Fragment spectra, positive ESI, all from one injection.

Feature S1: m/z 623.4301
81.0704 : 52 C6H9+, 83.0861 : 25 C6H11+, 89.0611 : 29, 93.0704 : 43 C7H9+, 95.0860 : 80 C7H11+, 105.0350 : 27, 105.0715 : 30, 107.0859 : 55 C8H11+, 109.1015 : 59 C8H13+, 119.0857 : 38 C9H11+, 121.1014 : 41 C9H13+, 123.1170 : 22 C9H15+, 125.0963 : 26, 133.1012 : 34 C10H13+, 135.0806 : 18 C9H11O+, 135.1187 : 30, 137.1324 : 50 C10H17+, 145.1030 : 28, 147.1169 : 30 C11H15+, 149.1324 : 20 C11H17+, 151.1140 : 17, 155.1429 : 20 C10H19O+, 157.1032 : 18, 159.1191 : 21, 163.0753 : 100 C10H11O2+, 171.1192 : 18, 173.0962 : 19 C12H13O+, 173.1326 : 24 C13H17+, 175.1505 : 18, 197.1354 : 23, 215.1434 : 18 C15H19O+, 255.2315 : 62 C16H31O2+, 417.3144 : 35 C30H41O+, 435.3259 : 61 C30H43O2+, 436.3282 : 22, 605.4188 : 22 C39H57O5+ loss of H2O
Annotation?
Composition C39H59O6+; not identified further. A better scan would help confirm this. tR 337 s.

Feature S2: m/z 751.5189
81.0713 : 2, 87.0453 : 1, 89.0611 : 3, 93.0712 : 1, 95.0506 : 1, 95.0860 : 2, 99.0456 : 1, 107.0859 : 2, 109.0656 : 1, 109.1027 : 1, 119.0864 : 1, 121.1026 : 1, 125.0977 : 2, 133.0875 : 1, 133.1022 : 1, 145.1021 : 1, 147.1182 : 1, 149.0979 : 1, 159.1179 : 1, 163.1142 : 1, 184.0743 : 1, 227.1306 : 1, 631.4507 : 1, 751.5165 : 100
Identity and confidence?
Best ion formula, uncertain: C37H76NaO13+. This ion alone may not settle the call. tR 336 s.

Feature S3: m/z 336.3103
76.0763 : 7, 85.1017 : 18 C6H13+, 89.0602 : 100, 90.0634 : 5, 107.0706 : 5 C4H11O3+, 133.0860 : 29, 151.0964 : 66 C6H15O4+, 152.0999 : 5, 319.2839 : 21 C18H39O4+ loss of NH3, 320.2881 : 6
Annotation?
[M+NH4]+ of C18H38O4; probably Triethylene Glycol Monododecyl Ether, CCCCCCCCCCCCOCCOCCOCCO or a near isomer. Class: Organooxygen compounds. tR 333 s.
Chance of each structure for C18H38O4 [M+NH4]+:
  0.72 Triethylene Glycol Monododecyl Ether, CCCCCCCCCCCCOCCOCCOCCO
  0.06 2-[2-[2-(10-methylundecoxy)ethoxy]ethoxy]ethanol, CC(C)CCCCCCCCCOCCOCCOCCO
  0.05 2-[2-[2-(3-methylundecoxy)ethoxy]ethoxy]ethanol, CCCCCCCCC(C)CCOCCOCCOCCO
  0.04 2-[2-[2-(9-methylundecoxy)ethoxy]ethoxy]ethanol, CCC(C)CCCCCCCCOCCOCCOCCO
  0.03 2-[2-[2-(5-methylundecoxy)ethoxy]ethoxy]ethanol, CCCCCCC(C)CCCCOCCOCCOCCO
  0.10 none of these

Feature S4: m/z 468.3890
81.0704 : 4, 83.0861 : 4, 85.1017 : 18 C6H13+, 87.0447 : 5 C4H7O2+, 89.0602 : 100, 90.0635 : 5, 93.0702 : 4, 95.0860 : 6 C7H11+, 97.1017 : 4 C7H13+, 109.1016 : 4 C8H13+, 111.1172 : 3, 117.0915 : 3, 121.1014 : 3, 133.0860 : 55, 134.0894 : 4, 177.1122 : 16, 180.9899 : 6, 239.1484 : 4, 255.2318 : 10 C16H31O2+, 256.2350 : 16, 257.2472 : 7 C16H33O2+, 283.1751 : 11 C12H27O7+, 447.3462 : 3, 451.3636 : 17 C24H51O7+ loss of NH3, 452.3667 : 6
Annotation?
Ion C24H54NO7+, likely [M+NH4]+ of C24H50O7; structure open. Class: Organooxygen compounds. tR 338 s.
Chance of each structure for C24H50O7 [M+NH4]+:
  0.38 Hexaethylene glycol monododecyl ether, CCCCCCCCCCCCOCCOCCOCCOCCOCCOCCO
  0.05 CCCCCCCCCCC(C)OCCOCCOCCOCCOCCOCCO (in silico)
  0.57 none of these

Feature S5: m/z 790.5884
85.1017 : 23 C6H13+, 87.0446 : 15 C4H7O2+, 89.0602 : 100 C4H9O2+, 90.0635 : 5, 97.1016 : 3, 99.1172 : 4 C7H15+, 113.1328 : 3, 117.0912 : 13 C6H13O2+, 131.0703 : 4 C6H11O3+, 133.0860 : 63 C6H13O3+, 134.0893 : 4, 175.0966 : 3, 177.1120 : 21 C8H17O4+, 183.2107 : 3, 221.1381 : 4 C10H21O5+, 271.2627 : 3, 315.2891 : 3, 693.4753 : 31, 694.4785 : 15, 790.5883 : 5 precursor
Annotation?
[M+NH4]+ of C39H80O14; a weak lead is CCCCCCCCCCCCCOCCOCCOCCOCCOCCOCCOCCOCCOCCOCCOCCOCCOCCO or something close to it. Class: Organooxygen compounds. tR 330 s.
Chance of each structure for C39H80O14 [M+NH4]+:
  0.34 CCCCCCCCCCCCCOCCOCCOCCOCCOCCOCCOCCOCCOCCOCCOCCOCCOCCO
  0.05 CC(C)CCCCCCCCCCOCCOCCOCCOCCOCCOCCOCCOCCOCCOCCOCCOCCOCCO
  0.61 none of these

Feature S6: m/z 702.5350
85.1017 : 26 C6H13+, 87.0446 : 10 C4H7O2+, 89.0602 : 100 C4H9O2+, 90.0635 : 4, 97.1016 : 4, 99.1172 : 4 C7H15+, 111.1172 : 3, 113.1326 : 4, 117.0912 : 11 C6H13O2+, 131.0704 : 4 C6H11O3+, 133.0860 : 71 C6H13O3+, 134.0893 : 5, 177.1121 : 22 C8H17O4+, 183.2106 : 4, 221.1382 : 5 C10H21O5+, 271.2629 : 3, 315.2890 : 3, 605.4232 : 31, 606.4265 : 13, 685.5096 : 5 C35H73O12+ loss of NH3, 702.5373 : 4 precursor
Best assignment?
[M+NH4]+ of C35H72O12; a weak lead is CCCCCCCCCCCCCOCCOCCOCCOCCOCCOCCOCCOCCOCCOCCOCCO or something close to it. Class: Organooxygen compounds. tR 330 s.
Chance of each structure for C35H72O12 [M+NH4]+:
  0.32 CCCCCCCCCCCCCOCCOCCOCCOCCOCCOCCOCCOCCOCCOCCOCCO
  0.04 CC(C)CCCCCCCCCCOCCOCCOCCOCCOCCOCCOCCOCCOCCOCCOCCO
  0.64 none of these

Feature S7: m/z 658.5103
85.1017 : 18 C6H13+, 87.0446 : 8 C4H7O2+, 89.0602 : 100 C4H9O2+, 90.0635 : 4, 97.1017 : 4, 99.1172 : 4, 117.0912 : 8 C6H13O2+, 131.0704 : 3, 133.0860 : 65 C6H13O3+, 134.0893 : 4, 177.1121 : 23 C8H17O4+, 183.2106 : 4, 221.1382 : 5 C10H21O5+, 271.2632 : 4, 315.2896 : 4, 459.2792 : 5 C20H43O11+, 641.4838 : 5 C33H69O11+ loss of NH3, 658.5095 : 4 precursor
Annotation?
[M+NH4]+ of C33H68O11; a weak lead is C13-Alcohol-10-ethoxylate, CCCCCCCCCCCCCOCCOCCOCCOCCOCCOCCOCCOCCOCCOCCO or something close to it. Class: Organooxygen compounds. tR 335 s.
Chance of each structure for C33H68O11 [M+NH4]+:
  0.38 C13-Alcohol-10-ethoxylate, CCCCCCCCCCCCCOCCOCCOCCOCCOCCOCCOCCOCCOCCOCCO
  0.04 CC(C)CCCCCCCCCCOCCOCCOCCOCCOCCOCCOCCOCCOCCOCCO
  0.58 none of these

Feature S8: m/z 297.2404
79.0547 : 2 C6H7+, 81.0705 : 9 C6H9+, 83.0861 : 11 C6H11+, 85.1017 : 3 C6H13+, 93.0703 : 4 C7H9+, 95.0860 : 12 C7H11+, 97.0652 : 2 C6H9O+, 97.1016 : 12 C7H13+, 99.0809 : 2 C6H11O+, 105.0703 : 2, 107.0858 : 4 C8H11+, 109.1015 : 8 C8H13+, 111.0820 : 2, 111.1171 : 6 C8H15+, 119.0871 : 2, 121.1013 : 5 C9H13+, 123.1170 : 5 C9H15+, 125.0963 : 2, 125.1341 : 2, 133.1012 : 4, 135.1169 : 5 C10H15+, 137.1342 : 3, 147.1167 : 3, 149.1325 : 4 C11H17+, 151.1117 : 2, 151.1482 : 2 C11H19+, 161.1323 : 3, 163.1480 : 3 C12H19+, 165.1273 : 2, 175.1506 : 2, 179.1432 : 2, 189.1635 : 2, 245.2262 : 6, 263.2365 : 6, 279.2363 : 3, 297.2398 : 100 precursor
Best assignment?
Best ion formula, uncertain: C16H34NaO3+. This ion alone may not settle the call. tR 335 s.

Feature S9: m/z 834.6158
85.1017 : 22 C6H13+, 87.0446 : 17 C4H7O2+, 89.0602 : 100 C4H9O2+, 90.0635 : 5, 97.1017 : 3, 99.1172 : 3, 111.1172 : 3, 117.0912 : 13 C6H13O2+, 131.0704 : 5 C6H11O3+, 133.0860 : 63 C6H13O3+, 134.0893 : 4, 175.0963 : 3, 177.1121 : 22 C8H17O4+, 183.2105 : 4, 221.1380 : 4 C10H21O5+, 737.5016 : 27, 738.5052 : 14, 834.6160 : 4 precursor
Best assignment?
[M+NH4]+ of C41H84O15; a weak lead is CCCCCCCCCCCCCOCCOCCOCCOCCOCCOCCOCCOCCOCCOCCOCCOCCOCCOCCO or something close to it. Class: Organooxygen compounds. tR 330 s.
Chance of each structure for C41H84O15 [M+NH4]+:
  0.37 CCCCCCCCCCCCCOCCOCCOCCOCCOCCOCCOCCOCCOCCOCCOCCOCCOCCOCCO
  0.05 CC(C)CCCCCCCCCCOCCOCCOCCOCCOCCOCCOCCOCCOCCOCCOCCOCCOCCOCCO
  0.58 none of these

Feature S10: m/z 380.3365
85.1017 : 16 C6H13+, 89.0602 : 100, 90.0634 : 5, 97.1016 : 3, 107.0706 : 6 C4H11O3+, 133.0860 : 43, 134.0893 : 3, 151.0964 : 6 C6H15O4+, 177.1120 : 10, 195.1226 : 36 C8H19O5+, 196.1261 : 4, 257.2472 : 4, 363.3102 : 38 C20H43O5+ loss of NH3, 364.3135 : 12
What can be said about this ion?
[M+NH4]+ of C20H42O5; probably 3,6,9,12-Tetraoxatetracosan-1-ol, CCCCCCCCCCCCOCCOCCOCCOCCO or a near isomer. Class: Organooxygen compounds. tR 332 s.
Chance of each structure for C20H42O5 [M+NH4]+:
  0.82 3,6,9,12-Tetraoxatetracosan-1-ol, CCCCCCCCCCCCOCCOCCOCCOCCO
  0.06 2-[2-[2-[2-(3-methylundecoxy)ethoxy]ethoxy]ethoxy]ethanol, CCCCCCCCC(C)CCOCCOCCOCCOCCO
  0.12 none of these

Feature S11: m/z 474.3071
81.0712 : 8, 83.0869 : 6, 85.1018 : 14 C6H13+, 89.0602 : 100 C4H9O2+, 90.0637 : 5, 93.0713 : 5, 95.0506 : 7, 95.0861 : 9 C7H11+, 97.0663 : 4, 97.1016 : 6 C7H13+, 107.0719 : 7, 107.0859 : 8 C8H11+, 109.1014 : 9 C8H13+, 119.0870 : 4, 121.1014 : 6 C9H13+, 125.0964 : 5, 133.0860 : 45 C6H13O3+, 135.1187 : 6, 147.1187 : 4, 149.1345 : 5, 151.0982 : 5, 159.1168 : 5 C12H15+, 177.1121 : 11 C8H17O4+, 195.1226 : 45 C8H19O5+, 196.1259 : 6, 285.1562 : 3, 311.1720 : 4, 313.1887 : 7, 331.1555 : 4, 331.1928 : 92, 332.1960 : 16, 377.3259 : 91 C21H45O5+ loss of H3NO3S, 378.3298 : 28, 393.1399 : 4, 411.1494 : 10, 447.3474 : 4
Which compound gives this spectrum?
[M+NH4]+ of C21H44O8S; a weak lead is CCCCCCCCCCCCCOCCOCCOCCOCCOS(=O)(=O)O or something close to it. Class: Organic sulfuric acids and derivatives. tR 340 s.
Chance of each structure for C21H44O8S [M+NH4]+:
  0.56 CCCCCCCCCCCCCOCCOCCOCCOCCOS(=O)(=O)O
  0.44 none of these

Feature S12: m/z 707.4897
85.1018 : 1 C6H13+, 89.0602 : 4 C4H9O2+, 95.0861 : 1 C7H11+, 107.0858 : 1 C8H11+, 125.0961 : 1, 133.0859 : 2 C6H13O3+, 587.4125 : 2 C30H60NaO9+, 588.4138 : 1, 707.4897 : 100 precursor
Best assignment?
Ion C35H72NaO12+, likely [M+Na]+ of C35H72O12; structure open. This ion alone may not settle the call. tR 332 s.

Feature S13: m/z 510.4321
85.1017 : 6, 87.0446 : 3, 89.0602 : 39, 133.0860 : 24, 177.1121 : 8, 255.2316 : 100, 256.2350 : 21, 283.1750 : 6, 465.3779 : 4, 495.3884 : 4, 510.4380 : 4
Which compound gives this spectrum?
Fragments with one fitting formula: 133.0860 C6H13O3+, 89.0602 C4H9O2+, 85.1017 C6H13+. No confident formula. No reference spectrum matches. tR 339 s.

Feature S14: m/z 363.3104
85.1018 : 19 C6H13+, 87.0445 : 3, 89.0602 : 100, 90.0636 : 5, 97.1017 : 3, 107.0706 : 7 C4H11O3+, 133.0860 : 35, 151.0965 : 15 C6H15O4+, 177.1121 : 6, 195.1227 : 18 C8H19O5+, 301.1461 : 6, 319.1570 : 6, 363.3139 : 6 precursor
Which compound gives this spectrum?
[M+H]+ of C20H42O5; a weak lead is 3,6,9,12-Tetraoxatetracosan-1-ol, CCCCCCCCCCCCOCCOCCOCCOCCO or something close to it. Class: Organooxygen compounds. tR 338 s.
Chance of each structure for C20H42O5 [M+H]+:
  0.30 3,6,9,12-Tetraoxatetracosan-1-ol, CCCCCCCCCCCCOCCOCCOCCOCCO
  0.03 2-[2-[2-[2-(3-methylundecoxy)ethoxy]ethoxy]ethoxy]ethanol, CCCCCCCCC(C)CCOCCOCCOCCOCCO
  0.67 none of these

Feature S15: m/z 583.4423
85.1017 : 18 C6H13+, 87.0446 : 7 C4H7O2+, 89.0602 : 100 C4H9O2+, 90.0635 : 4, 97.1016 : 4 C7H13+, 99.1172 : 3, 117.0912 : 7 C6H13O2+, 133.0860 : 52 C6H13O3+, 134.0892 : 4, 177.1121 : 13 C8H17O4+, 255.2316 : 16 C16H31O2+
Best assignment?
[M+H]+ of C30H62O10; probably Polidocanol, CCCCCCCCCCCCOCCOCCOCCOCCOCCOCCOCCOCCOCCO or a near isomer. Class: Organooxygen compounds. tR 331 s.
Chance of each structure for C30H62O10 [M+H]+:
  0.82 Polidocanol, CCCCCCCCCCCCOCCOCCOCCOCCOCCOCCOCCOCCOCCO
  0.18 none of these

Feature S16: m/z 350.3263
85.1017 : 23 C6H13+, 89.0602 : 89, 90.0635 : 4, 107.0706 : 5 C4H11O3+, 133.0860 : 22, 151.0965 : 100 C6H15O4+, 152.0998 : 8, 333.2997 : 15 C19H41O4+ loss of NH3, 334.3030 : 4
What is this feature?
[M+NH4]+ of C19H40O4; a weak lead is 2-[2-(2-tridecoxyethoxy)ethoxy]ethanol, CCCCCCCCCCCCCOCCOCCOCCO or something close to it. Class: Organooxygen compounds. tR 337 s.
Chance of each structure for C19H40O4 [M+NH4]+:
  0.56 2-[2-(2-tridecoxyethoxy)ethoxy]ethanol, CCCCCCCCCCCCCOCCOCCOCCO
  0.07 2-[2-[2-(11-methyldodecoxy)ethoxy]ethoxy]ethanol, CC(C)CCCCCCCCCCOCCOCCOCCO
  0.37 none of these

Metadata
Listed for the study as a whole: Homo sapiens, environmental samples
MS platform: Orbitrap (Q-Exactive)
Preparation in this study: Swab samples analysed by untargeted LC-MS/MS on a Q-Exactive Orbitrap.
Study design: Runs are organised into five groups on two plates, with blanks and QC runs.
Material: swab
